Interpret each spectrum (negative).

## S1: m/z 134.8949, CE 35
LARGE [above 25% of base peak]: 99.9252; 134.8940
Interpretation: Reads as inorganic or metal-containing ion. This scan alone may not settle the call. Retention time: 64 s.

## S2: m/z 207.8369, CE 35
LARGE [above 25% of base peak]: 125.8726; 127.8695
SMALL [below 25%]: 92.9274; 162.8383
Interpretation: Reads as inorganic or metal-containing ion. Retention time: 64 s.

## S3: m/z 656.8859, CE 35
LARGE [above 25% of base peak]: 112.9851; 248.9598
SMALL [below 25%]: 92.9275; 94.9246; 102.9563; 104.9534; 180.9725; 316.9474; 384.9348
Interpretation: Reads as inorganic or metal-containing ion. Retention time: 61 s.

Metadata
Organism: Homo sapiens
MS platform: Thermo Orbitrap Fusion Lumos Tribrid
Study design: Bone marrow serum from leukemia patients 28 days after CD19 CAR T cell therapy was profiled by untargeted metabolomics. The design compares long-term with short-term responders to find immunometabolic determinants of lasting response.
Run details: material: bone marrow serum; time: day 28 after CAR T infusion; clinical group: leukemia, short-term responder to CD19 CAR T therapy; method: reversed-phase negative; treatment: CD19 CAR T cell therapy
Dataset: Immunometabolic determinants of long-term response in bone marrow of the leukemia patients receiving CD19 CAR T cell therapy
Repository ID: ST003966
